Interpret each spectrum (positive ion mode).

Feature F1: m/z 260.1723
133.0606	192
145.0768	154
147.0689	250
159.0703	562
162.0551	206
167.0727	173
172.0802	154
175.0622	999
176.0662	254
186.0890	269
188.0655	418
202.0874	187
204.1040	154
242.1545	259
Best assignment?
Likely calcium adduct ion: CaC15H26N+. This scan alone may not settle the call. Elutes at 3.2 min.

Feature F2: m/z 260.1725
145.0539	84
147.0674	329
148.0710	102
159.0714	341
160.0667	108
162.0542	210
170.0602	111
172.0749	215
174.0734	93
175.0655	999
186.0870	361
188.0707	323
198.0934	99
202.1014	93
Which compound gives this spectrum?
Likely calcium adduct ion: CaC15H26N+. This scan alone may not settle the call. Elutes at 3.3 min.

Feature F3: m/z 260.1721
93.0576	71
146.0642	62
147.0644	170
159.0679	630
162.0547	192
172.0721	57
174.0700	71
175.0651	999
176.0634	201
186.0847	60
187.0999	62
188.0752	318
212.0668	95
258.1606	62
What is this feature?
Likely calcium adduct ion: CaC15H26N+. Elutes at 3.3 min.

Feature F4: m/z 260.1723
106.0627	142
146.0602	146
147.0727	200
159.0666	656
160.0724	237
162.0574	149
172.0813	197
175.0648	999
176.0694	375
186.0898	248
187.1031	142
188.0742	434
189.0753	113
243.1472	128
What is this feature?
Likely calcium adduct ion: CaC15H26N+. This scan alone may not settle the call. Elutes at 3.4 min.

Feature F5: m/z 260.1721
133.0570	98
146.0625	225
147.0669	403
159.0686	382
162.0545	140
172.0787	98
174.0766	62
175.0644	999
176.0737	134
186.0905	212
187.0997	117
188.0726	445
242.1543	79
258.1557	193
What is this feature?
Likely calcium adduct ion: CaC15H26N+. This scan alone may not settle the call. Elutes at 3.5 min.

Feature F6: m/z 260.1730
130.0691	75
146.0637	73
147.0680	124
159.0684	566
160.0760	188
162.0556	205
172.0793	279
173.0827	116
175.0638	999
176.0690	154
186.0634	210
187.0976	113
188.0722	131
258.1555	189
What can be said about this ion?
Likely calcium adduct ion: CaC15H26N+. This scan alone may not settle the call. Elutes at 3.7 min.

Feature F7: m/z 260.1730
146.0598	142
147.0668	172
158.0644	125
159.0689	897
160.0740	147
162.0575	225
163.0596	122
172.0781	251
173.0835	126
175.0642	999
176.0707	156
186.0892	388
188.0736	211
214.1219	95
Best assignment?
Likely calcium adduct ion: CaC15H26N+. Elutes at 3.8 min.

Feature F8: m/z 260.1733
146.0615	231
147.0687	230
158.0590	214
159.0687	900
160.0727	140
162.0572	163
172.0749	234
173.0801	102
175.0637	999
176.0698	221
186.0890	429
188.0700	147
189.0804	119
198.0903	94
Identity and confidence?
Likely calcium adduct ion: CaC15H26N+. This scan alone may not settle the call. Elutes at 3.8 min.

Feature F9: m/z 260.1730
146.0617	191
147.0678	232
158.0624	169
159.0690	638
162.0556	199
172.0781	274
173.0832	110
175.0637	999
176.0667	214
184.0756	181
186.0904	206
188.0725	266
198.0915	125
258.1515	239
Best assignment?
Likely calcium adduct ion: CaC15H26N+. Elutes at 3.9 min.

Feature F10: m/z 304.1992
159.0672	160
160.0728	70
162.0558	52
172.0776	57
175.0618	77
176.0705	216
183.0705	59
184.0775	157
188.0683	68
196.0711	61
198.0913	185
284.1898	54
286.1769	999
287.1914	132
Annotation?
Likely calcium adduct ion: CaC17H30NO+. Elutes at 3.9 min.

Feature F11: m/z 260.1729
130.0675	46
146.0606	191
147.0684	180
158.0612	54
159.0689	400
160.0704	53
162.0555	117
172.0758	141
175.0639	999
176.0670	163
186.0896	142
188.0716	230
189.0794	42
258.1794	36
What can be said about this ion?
Likely calcium adduct ion: CaC15H26N+. This scan alone may not settle the call. Elutes at 4.0 min.

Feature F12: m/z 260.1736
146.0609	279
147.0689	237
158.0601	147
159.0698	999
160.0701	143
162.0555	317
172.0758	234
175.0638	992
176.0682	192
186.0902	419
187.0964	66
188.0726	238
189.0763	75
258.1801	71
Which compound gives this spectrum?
Likely calcium adduct ion: CaC15H26N+. Elutes at 4.0 min.

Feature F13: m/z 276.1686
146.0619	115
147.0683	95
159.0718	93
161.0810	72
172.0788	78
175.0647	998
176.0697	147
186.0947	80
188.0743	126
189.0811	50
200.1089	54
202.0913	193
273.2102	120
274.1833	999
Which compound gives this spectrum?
Best ion formula, uncertain: C15H22N3O2+. This spectrum alone may not be enough to confirm it. Elutes at 4.2 min.

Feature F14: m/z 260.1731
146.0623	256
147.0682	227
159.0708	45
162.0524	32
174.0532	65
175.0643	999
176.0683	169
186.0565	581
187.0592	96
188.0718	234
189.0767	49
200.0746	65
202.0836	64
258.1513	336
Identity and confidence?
Likely calcium adduct ion: CaC15H26N+. This scan alone may not settle the call. Elutes at 4.3 min.

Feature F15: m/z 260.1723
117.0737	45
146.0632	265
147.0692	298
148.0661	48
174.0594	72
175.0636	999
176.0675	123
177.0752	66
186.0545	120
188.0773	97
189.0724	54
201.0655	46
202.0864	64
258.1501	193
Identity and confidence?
Likely calcium adduct ion: CaC15H26N+. This scan alone may not settle the call. Elutes at 4.5 min.

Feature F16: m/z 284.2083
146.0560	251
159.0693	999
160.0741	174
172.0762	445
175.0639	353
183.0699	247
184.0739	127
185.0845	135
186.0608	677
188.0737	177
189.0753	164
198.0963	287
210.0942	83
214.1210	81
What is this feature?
Likely calcium adduct ion: CaC14H32N2O+. Elutes at 4.5 min.

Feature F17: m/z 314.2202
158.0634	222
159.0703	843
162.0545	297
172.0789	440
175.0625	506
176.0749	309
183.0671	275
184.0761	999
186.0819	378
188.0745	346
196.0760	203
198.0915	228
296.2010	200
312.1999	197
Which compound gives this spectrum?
Likely calcium adduct ion: CaC17H33NNa+. Elutes at 4.6 min.

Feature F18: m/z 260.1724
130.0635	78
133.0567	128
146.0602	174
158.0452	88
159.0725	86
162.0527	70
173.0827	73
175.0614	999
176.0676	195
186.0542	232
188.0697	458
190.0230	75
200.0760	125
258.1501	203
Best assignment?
Likely calcium adduct ion: CaC15H26N+. This scan alone may not settle the call. Elutes at 4.6 min.

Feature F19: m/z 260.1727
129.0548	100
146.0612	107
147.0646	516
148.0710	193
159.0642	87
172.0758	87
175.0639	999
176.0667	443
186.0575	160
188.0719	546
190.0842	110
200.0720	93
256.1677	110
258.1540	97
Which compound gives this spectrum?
Likely calcium adduct ion: CaC15H26N+. This scan alone may not settle the call. Elutes at 4.6 min.

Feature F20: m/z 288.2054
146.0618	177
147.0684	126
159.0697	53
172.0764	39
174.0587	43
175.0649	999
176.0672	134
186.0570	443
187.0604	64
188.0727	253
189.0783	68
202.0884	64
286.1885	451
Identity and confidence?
Likely magnesium adduct ion: MgC14H29N2ONa+. Elutes at 4.7 min.

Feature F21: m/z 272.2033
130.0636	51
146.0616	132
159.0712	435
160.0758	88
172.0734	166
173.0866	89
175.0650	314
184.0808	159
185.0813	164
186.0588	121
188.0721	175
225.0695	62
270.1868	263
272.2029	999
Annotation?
Best ion formula, uncertain: C18H26NO+. This scan alone may not settle the call. Much of the strong signal is not assigned to this ion. Elutes at 4.7 min.

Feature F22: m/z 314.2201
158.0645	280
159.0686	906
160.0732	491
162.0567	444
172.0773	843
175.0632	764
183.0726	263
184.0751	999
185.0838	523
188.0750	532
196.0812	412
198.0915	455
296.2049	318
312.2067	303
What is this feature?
Likely calcium adduct ion: CaC17H33NNa+. Elutes at 4.7 min.

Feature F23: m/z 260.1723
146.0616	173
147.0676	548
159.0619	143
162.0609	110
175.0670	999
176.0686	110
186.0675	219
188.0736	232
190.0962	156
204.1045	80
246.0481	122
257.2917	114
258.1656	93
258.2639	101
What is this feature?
Likely calcium adduct ion: CaC15H26N+. This scan alone may not settle the call. Elutes at 4.7 min.

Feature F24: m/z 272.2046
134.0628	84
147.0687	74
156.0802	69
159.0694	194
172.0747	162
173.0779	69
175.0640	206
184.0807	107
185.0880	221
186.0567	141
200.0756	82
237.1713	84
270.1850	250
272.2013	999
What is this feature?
Best ion formula, uncertain: C18H26NO+. This scan alone may not settle the call. Elutes at 4.7 min.

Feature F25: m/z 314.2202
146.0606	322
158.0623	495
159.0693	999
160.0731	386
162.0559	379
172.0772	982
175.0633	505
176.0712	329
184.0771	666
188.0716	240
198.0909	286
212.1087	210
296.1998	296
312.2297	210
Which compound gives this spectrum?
Likely calcium adduct ion: CaC17H33NNa+. Elutes at 4.8 min.

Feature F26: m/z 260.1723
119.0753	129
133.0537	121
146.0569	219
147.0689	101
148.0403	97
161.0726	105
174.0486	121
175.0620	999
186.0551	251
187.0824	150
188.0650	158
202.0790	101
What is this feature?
Likely calcium adduct ion: CaC15H26N+. This scan alone may not settle the call. Elutes at 4.8 min.

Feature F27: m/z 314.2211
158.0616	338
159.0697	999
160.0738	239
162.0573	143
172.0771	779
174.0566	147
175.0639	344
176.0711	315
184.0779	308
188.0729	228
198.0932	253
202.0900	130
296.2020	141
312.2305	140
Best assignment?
Likely calcium adduct ion: CaC17H33NNa+. Elutes at 4.8 min.

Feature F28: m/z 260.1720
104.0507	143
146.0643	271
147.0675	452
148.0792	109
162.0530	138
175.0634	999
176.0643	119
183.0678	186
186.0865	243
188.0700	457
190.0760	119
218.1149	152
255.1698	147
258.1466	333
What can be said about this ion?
Likely calcium adduct ion: CaC15H26N+. This scan alone may not settle the call. Elutes at 4.8 min.

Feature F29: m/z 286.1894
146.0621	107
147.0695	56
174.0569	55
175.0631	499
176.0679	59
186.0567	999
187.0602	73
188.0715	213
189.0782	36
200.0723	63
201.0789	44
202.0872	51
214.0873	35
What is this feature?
Likely calcium adduct ion: CaC15H29NNa+. Elutes at 4.9 min.

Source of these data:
Organism or sample type: Pseudomonas aeruginosa
Instrument: microTOF LC
Genotype: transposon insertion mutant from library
Extract: ethyl acetate/methanol
Strain: PA14
Dataset: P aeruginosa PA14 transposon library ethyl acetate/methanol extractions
